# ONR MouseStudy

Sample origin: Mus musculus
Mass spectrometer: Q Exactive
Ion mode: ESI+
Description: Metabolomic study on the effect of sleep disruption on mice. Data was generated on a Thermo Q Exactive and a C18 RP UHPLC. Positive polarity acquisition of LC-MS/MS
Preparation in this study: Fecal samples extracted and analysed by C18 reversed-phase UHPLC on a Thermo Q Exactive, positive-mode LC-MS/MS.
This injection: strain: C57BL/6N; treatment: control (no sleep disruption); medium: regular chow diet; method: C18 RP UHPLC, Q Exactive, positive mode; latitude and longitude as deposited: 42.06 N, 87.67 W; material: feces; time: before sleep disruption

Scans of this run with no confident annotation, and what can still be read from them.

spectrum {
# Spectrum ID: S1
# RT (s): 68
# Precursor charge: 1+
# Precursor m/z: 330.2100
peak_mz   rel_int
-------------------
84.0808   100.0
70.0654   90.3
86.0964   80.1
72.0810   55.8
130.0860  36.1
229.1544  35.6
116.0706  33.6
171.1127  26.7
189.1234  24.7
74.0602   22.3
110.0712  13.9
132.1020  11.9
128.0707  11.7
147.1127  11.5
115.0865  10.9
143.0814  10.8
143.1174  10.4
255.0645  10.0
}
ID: Formula candidates: C17H32NO3S+ (score 0.47, explains 61%). Fragments with one fitting formula: 116.0706 C5H10NO2+, 115.0865 C5H11N2O+, 86.0964 C5H12N+, 84.0808 C5H10N+, 74.0602 C3H8NO+, 72.0810 C4H10N+, 70.0654 C4H8N+.

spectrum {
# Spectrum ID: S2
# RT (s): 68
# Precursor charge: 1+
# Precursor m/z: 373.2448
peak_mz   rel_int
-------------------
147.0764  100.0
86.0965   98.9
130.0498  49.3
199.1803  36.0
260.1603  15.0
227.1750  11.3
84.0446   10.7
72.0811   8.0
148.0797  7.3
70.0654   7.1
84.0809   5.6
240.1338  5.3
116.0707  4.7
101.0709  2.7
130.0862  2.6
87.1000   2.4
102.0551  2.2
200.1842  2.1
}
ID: [M+H]+ of C17H32N4O5; a weak lead is Ile-Ile-Gln, CCC(C)C(N)C(=O)NC(C(=O)NC(CCC(N)=O)C(=O)O)C(C)CC or something close to it. Estimated probability 0.52.
Fragment ions: 70.0654 C4H8N+; 72.0811 C4H10N+; 84.0446 C4H6NO+; 84.0809 C5H10N+; 86.0965 C5H12N+; 116.0707 C5H10NO2+; 130.0498 C5H8NO3+; 147.0764 C5H11N2O3+; 199.1803 C11H23N2O+; 227.1750 C12H23N2O2+; 240.1338 C11H18N3O3+; 260.1603 C11H22N3O4+
Candidates for C17H32N4O5 [M+H]+, with the chance of each: Ile-Ile-Gln, CCC(C)C(N)C(=O)NC(C(=O)NC(CCC(N)=O)C(=O)O)C(C)CC, p=0.12; Ile-Leu-Gln, CCC(C)C(N)C(=O)NC(CC(C)C)C(=O)NC(CCC(N)=O)C(=O)O, p=0.04; Leu-Leu-Gln, CC(C)CC(N)C(=O)NC(CC(C)C)C(=O)NC(CCC(N)=O)C(=O)O, p=0.03; other, p=0.81

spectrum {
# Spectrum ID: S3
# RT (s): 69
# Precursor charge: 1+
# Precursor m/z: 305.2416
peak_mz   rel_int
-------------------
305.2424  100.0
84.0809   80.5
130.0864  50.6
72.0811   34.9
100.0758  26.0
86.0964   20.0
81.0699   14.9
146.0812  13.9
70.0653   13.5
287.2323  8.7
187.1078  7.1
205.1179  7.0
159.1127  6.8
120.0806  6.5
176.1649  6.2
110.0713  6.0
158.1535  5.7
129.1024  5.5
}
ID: Likely formula C15H32N2O4 ([M+H]+, ion C15H33N2O4+). Estimated probability 0.88.
Fragment ions: 70.0653 C4H8N+; 72.0811 C4H10N+; 81.0699 C6H9+; 84.0809 C5H10N+; 86.0964 C5H12N+; 100.0758 C5H10NO+; 120.0806 C8H10N+; 129.1024 C6H13N2O+; 130.0864 C6H12NO2+; 146.0812 C6H12NO3+; 158.1535 C9H20NO+; 159.1127 C7H15N2O2+; 176.1649 C9H22NO2+; 205.1179 C8H17N2O4+; 287.2323 C15H31N2O3+ loss of H2O; 305.2424 C15H33N2O4+ precursor

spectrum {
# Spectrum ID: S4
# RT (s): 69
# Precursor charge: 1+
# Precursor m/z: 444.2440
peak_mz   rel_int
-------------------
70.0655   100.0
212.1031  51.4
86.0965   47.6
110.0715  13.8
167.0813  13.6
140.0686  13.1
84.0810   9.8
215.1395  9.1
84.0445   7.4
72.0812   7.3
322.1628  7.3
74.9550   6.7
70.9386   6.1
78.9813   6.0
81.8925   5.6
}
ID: Likely formula C19H33N5O7 ([M+H]+, ion C19H34N5O7+). This scan alone may not settle the call. Estimated probability 0.85.
Fragment ions: 70.0655 C4H8N+; 72.0812 C4H10N+; 84.0445 C4H6NO+; 84.0810 C5H10N+; 86.0965 C5H12N+; 110.0715 C5H8N3+; 140.0686 C5H8N4O+•; 167.0813 C8H11N2O2+; 212.1031 C9H14N3O3+; 215.1395 C10H19N2O3+

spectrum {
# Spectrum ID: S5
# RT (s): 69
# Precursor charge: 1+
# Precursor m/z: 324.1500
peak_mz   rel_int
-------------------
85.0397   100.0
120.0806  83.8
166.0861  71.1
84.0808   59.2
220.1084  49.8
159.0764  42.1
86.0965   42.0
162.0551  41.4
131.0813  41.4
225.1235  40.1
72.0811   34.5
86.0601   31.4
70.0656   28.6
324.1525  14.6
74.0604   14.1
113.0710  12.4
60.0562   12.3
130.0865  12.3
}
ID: Formula candidates: C10H22N5O7+ (score 0.08, explains 94%). Fragments with one fitting formula: 131.0813 C5H11N2O2+, 120.0806 C8H10N+, 113.0710 C5H9N2O+, 86.0965 C5H12N+, 86.0601 C4H8NO+, 85.0397 C3H5N2O+, 84.0808 C5H10N+, 74.0604 C3H8NO+, 72.0811 C4H10N+, 70.0656 C4H8N+.

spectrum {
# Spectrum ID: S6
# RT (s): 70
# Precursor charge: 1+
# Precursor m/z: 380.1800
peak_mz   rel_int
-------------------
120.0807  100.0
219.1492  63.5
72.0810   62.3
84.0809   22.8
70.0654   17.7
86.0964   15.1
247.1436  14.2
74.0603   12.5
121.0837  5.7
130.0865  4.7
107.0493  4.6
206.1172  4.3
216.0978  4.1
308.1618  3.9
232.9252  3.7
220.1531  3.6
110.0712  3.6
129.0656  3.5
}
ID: [M+H]+ of C18H25N3O6; a weak lead is Val-Phe-Asp, CC(C)C(N)C(=O)NC(Cc1ccccc1)C(=O)NC(CC(=O)O)C(=O)O or something close to it. Estimated probability 0.61.
Fragment ions: 70.0654 C4H8N+; 72.0810 C4H10N+; 74.0603 C3H8NO+; 84.0809 C5H10N+; 86.0964 C5H12N+; 107.0493 C7H7O+; 120.0807 C8H10N+; 130.0865 C6H12NO2+; 206.1172 C12H16NO2+; 216.0978 C8H14N3O4+; 219.1492 C13H19N2O+; 247.1436 C14H19N2O2+
Candidates for C18H25N3O6 [M+H]+, with the chance of each: Val-Phe-Asp, CC(C)C(N)C(=O)NC(Cc1ccccc1)C(=O)NC(CC(=O)O)C(=O)O, p=0.61; other, p=0.39

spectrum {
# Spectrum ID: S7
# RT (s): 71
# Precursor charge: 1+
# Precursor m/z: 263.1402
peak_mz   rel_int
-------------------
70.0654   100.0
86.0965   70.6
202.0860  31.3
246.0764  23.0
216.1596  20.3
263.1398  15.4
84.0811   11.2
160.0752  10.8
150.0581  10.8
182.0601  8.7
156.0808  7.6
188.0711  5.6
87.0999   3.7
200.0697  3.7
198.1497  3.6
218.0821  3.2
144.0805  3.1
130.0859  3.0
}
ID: Likely formula C14H18N2O3 ([M+H]+, ion C14H19N2O3+). Estimated probability 0.74.
Fragment ions: 70.0654 C4H8N+; 84.0811 C5H10N+; 86.0965 C5H12N+; 156.0808 C11H10N+; 160.0752 C10H10NO+; 182.0601 C12H8NO+ loss of C2H11NO2; 188.0711 C11H10NO2+ loss of C3H9NO; 202.0860 C12H12NO2+ loss of C2H7NO; 263.1398 C14H19N2O3+ precursor

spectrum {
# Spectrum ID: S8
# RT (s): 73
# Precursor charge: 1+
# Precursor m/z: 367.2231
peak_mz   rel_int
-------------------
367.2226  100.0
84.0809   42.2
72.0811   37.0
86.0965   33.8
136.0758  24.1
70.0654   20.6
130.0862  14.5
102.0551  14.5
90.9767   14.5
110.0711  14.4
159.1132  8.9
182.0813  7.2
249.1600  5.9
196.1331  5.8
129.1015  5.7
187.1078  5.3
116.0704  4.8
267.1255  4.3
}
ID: Formula candidates: C19H31N2O5+ (score 0.34, explains 86%). Fragments with one fitting formula: 116.0704 C5H10NO2+, 102.0551 C4H8NO2+, 86.0965 C5H12N+, 84.0809 C5H10N+, 72.0811 C4H10N+, 70.0654 C4H8N+.

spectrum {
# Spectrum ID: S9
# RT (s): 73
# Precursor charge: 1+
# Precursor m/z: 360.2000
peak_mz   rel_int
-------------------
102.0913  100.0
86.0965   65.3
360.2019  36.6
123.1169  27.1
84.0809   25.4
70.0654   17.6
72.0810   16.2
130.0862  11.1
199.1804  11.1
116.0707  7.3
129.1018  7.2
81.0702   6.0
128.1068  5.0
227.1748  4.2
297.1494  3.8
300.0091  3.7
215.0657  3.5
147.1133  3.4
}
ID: Fragments with one fitting formula: 123.1169 C9H15+, 116.0707 C5H10NO2+, 86.0965 C5H12N+, 84.0809 C5H10N+, 81.0702 C6H9+, 72.0810 C4H10N+, 70.0654 C4H8N+.

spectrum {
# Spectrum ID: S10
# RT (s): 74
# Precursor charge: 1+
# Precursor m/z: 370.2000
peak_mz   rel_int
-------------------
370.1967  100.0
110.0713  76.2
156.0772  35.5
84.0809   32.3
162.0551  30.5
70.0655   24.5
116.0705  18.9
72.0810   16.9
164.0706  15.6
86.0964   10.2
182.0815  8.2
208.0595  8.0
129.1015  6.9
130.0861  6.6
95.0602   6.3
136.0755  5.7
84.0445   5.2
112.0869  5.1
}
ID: Fragments with one fitting formula: 116.0705 C5H10NO2+, 95.0602 C5H7N2+, 86.0964 C5H12N+, 84.0809 C5H10N+, 84.0445 C4H6NO+, 72.0810 C4H10N+, 70.0655 C4H8N+.

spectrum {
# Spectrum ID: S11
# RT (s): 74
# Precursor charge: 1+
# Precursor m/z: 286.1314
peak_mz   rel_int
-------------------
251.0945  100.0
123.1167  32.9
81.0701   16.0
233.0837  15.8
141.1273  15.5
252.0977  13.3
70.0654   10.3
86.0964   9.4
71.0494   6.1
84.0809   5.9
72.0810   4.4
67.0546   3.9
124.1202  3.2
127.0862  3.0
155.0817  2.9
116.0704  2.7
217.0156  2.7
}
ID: Best ion formula, uncertain: C10H24NO6S+. Estimated probability 0.70.
Fragment ions: 71.0494 C4H7O+; 81.0701 C6H9+; 123.1167 C9H15+; 141.1273 C9H17O+; 233.0837 C10H17O4S+ loss of 2 H2O + NH3; 251.0945 C10H19O5S+ loss of H2O + NH3

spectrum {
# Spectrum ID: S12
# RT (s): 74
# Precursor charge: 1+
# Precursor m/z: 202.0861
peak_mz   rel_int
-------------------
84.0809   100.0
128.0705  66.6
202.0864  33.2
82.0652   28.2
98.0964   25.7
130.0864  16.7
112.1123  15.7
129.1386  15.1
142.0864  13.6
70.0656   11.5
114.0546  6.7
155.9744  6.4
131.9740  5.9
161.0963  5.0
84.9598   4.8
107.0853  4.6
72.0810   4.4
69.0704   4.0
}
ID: Best ion formula, uncertain: C12H12NO2+. Another ion of the same compound would help confirm this.

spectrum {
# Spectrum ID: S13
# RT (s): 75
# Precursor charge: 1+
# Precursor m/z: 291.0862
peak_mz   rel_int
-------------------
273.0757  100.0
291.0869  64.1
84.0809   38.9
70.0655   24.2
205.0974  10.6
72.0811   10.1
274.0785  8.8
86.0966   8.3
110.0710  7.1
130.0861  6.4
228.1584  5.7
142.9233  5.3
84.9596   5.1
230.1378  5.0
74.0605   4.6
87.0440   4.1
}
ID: Losses from the precursor: H2O to 273.0757. Fragments with one fitting formula: 86.0966 C5H12N+, 84.0809 C5H10N+, 72.0811 C4H10N+, 70.0655 C4H8N+.

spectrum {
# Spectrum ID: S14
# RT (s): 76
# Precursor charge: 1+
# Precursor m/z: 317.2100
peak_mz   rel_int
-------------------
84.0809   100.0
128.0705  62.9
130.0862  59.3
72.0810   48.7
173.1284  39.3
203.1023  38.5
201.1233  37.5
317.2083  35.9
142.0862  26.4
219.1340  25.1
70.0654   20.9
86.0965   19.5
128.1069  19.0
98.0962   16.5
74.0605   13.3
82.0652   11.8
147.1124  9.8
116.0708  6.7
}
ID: Fragments with one fitting formula: 116.0708 C5H10NO2+, 98.0962 C6H12N+, 86.0965 C5H12N+, 84.0809 C5H10N+, 82.0652 C5H8N+, 74.0605 C3H8NO+, 72.0810 C4H10N+, 70.0654 C4H8N+.

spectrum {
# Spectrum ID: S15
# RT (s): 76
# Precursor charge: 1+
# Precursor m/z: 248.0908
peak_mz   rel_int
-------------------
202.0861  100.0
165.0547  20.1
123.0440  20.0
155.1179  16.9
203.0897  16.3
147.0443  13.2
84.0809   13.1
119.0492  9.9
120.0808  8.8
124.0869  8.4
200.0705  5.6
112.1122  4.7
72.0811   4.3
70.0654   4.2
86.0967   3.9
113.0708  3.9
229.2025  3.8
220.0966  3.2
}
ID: Likely formula C13H13NO4 ([M+H]+, ion C13H14NO4+). Estimated probability 0.83.
Fragment ions: 70.0654 C4H8N+; 84.0809 C5H10N+; 119.0492 C8H7O+; 120.0808 C8H10N+; 123.0440 C7H7O2+; 147.0443 C9H7O2+; 165.0547 C9H9O3+ loss of C4H5NO; 200.0705 C12H10NO2+ loss of CH4O2; 202.0861 C12H12NO2+ loss of CH2O2
Candidates for C13H13NO4 [M+H]+, with the chance of each: 2-(but-2-ynoylamino)-3-(4-hydroxyphenyl)propanoic acid, CC#CC(=O)NC(Cc1ccc(O)cc1)C(=O)O, p=0.40; other, p=0.60

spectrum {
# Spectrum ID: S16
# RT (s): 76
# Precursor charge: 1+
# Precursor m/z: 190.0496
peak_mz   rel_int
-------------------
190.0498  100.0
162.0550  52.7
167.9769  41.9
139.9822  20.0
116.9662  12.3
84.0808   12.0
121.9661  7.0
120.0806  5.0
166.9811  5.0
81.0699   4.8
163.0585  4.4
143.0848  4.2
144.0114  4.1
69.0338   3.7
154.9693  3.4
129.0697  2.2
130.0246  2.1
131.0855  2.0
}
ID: [M+H]+ of C10H7NO3; best candidate, uncertain: Kynurenic acid, O=C(O)c1cc(=O)c2ccccc2[nH]1.

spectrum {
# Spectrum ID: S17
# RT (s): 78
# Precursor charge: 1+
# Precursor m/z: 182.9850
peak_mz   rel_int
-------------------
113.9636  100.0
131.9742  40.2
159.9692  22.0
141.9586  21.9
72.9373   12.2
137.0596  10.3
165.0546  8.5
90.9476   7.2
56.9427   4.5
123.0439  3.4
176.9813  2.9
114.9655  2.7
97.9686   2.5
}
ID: Likely inorganic or metal-containing ion. Estimated probability 0.80.

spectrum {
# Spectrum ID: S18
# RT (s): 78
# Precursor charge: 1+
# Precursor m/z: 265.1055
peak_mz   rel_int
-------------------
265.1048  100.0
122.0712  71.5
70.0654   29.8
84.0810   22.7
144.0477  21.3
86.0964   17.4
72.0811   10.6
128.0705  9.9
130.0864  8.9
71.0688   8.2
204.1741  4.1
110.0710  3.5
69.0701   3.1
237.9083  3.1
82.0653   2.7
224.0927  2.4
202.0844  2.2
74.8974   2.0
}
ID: Fragments with one fitting formula: 86.0964 C5H12N+, 84.0810 C5H10N+, 72.0811 C4H10N+, 70.0654 C4H8N+.

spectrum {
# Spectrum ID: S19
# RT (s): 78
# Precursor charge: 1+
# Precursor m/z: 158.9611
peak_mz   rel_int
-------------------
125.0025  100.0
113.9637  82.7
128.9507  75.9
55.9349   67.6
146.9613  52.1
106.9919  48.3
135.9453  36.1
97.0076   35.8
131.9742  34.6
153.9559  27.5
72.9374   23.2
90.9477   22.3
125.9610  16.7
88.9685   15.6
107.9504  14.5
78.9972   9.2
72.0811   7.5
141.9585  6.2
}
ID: Likely inorganic or metal-containing ion. Estimated probability 0.80.

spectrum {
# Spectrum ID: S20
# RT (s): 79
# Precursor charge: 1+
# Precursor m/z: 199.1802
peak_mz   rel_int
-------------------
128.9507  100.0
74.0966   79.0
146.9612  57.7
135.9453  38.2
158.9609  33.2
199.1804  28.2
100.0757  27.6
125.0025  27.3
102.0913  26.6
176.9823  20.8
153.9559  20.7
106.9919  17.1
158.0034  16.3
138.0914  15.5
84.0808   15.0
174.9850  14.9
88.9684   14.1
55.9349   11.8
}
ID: Likely formula C11H22N2O ([M+H]+, ion C11H23N2O+). Much of the strong signal is not assigned to this ion.

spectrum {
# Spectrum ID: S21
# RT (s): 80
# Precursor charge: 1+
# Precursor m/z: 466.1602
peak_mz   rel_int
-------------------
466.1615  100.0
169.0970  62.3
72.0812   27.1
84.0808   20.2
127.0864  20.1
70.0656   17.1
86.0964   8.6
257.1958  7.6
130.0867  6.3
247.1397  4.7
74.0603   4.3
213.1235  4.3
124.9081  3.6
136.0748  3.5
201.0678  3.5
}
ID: Fragments with one fitting formula: 130.0867 C6H12NO2+, 86.0964 C5H12N+, 84.0808 C5H10N+, 74.0603 C3H8NO+, 72.0812 C4H10N+, 70.0656 C4H8N+.

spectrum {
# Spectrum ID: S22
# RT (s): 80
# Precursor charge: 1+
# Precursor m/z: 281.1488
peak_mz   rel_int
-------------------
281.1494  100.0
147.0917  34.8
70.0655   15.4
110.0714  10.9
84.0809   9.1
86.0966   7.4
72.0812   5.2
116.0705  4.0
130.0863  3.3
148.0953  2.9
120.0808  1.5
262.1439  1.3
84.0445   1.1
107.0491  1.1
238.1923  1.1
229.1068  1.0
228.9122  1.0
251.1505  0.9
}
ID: Likely formula C14H20N2O4 ([M+H]+, ion C14H21N2O4+). Estimated probability 0.71.
Fragment ions: 70.0655 C4H8N+; 72.0812 C4H10N+; 84.0809 C5H10N+; 86.0966 C5H12N+; 116.0705 C5H10NO2+; 120.0808 C8H10N+; 130.0863 C6H12NO2+; 147.0917 C9H11N2+; 281.1494 C14H21N2O4+ precursor

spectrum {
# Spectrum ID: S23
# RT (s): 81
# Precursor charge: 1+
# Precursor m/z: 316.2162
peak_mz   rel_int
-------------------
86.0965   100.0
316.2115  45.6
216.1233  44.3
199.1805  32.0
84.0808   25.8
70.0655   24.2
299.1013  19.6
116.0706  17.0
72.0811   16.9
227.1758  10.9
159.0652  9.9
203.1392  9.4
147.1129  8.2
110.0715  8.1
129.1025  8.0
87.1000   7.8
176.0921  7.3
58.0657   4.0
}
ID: Fragments with one fitting formula: 116.0706 C5H10NO2+, 86.0965 C5H12N+, 84.0808 C5H10N+, 72.0811 C4H10N+, 70.0655 C4H8N+.

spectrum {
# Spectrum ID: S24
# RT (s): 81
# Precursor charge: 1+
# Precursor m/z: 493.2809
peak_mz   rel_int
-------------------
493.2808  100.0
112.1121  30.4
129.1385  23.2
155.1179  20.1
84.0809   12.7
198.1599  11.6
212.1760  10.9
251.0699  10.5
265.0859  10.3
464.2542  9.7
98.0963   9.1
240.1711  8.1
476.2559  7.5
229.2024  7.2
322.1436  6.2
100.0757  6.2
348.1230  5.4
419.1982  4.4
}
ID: [M+H]+ of C28H36N4O4; a weak lead is O=C1C2c3cc(ccc3OC2c2ccc(O)cc2)C2CC(O)=NCCCN1CCCCNCCCN2 or something close to it. Estimated probability 0.52.
Fragment ions: 84.0809 C5H10N+; 98.0963 C6H12N+; 100.0757 C5H10NO+; 112.1121 C7H14N+; 129.1385 C7H17N2+; 155.1179 C8H15N2O+; 198.1599 C10H20N3O+; 212.1760 C11H22N3O+; 229.2024 C11H25N4O+; 240.1711 C12H22N3O2+; 251.0699 C16H11O3+; 265.0859 C17H13O3+; 322.1436 C20H20NO3+; 348.1230 C21H18NO4+; 419.1982 C25H27N2O4+ loss of C3H10N2; 464.2542 C27H34N3O4+ loss of CH3N; 476.2559 C28H34N3O4+ loss of NH3; 493.2808 C28H37N4O4+ precursor
Candidates for C28H36N4O4 [M+H]+, with the chance of each: O=C1C2c3cc(ccc3OC2c2ccc(O)cc2)C2CC(O)=NCCCN1CCCCNCCCN2, p=0.36; O=C1CC2NCCCNCCCCN(CCCN1)C(=O)C1c3c(cccc32)OC1c1ccc(O)cc1, p=0.12; O=C1CC2NCCCNCCCCN(CCCN1)C(=O)C=Cc1ccc(O)c(c1)Oc1ccc2cc1, p=0.09; O=C1CC2NCCCCNCCCN(CCCN1)C(=O)C1c3cc2ccc3OC1c1ccc(O)cc1, p=0.06; other, p=0.37

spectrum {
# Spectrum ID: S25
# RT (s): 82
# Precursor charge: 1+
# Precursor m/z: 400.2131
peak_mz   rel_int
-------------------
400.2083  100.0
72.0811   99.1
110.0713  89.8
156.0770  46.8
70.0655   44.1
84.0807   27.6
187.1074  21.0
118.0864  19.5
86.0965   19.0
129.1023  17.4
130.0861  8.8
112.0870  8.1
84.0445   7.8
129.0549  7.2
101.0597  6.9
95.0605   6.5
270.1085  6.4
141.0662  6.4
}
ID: Fragments with one fitting formula: 118.0864 C5H12NO2+, 95.0605 C5H7N2+, 86.0965 C5H12N+, 84.0807 C5H10N+, 84.0445 C4H6NO+, 72.0811 C4H10N+, 70.0655 C4H8N+.
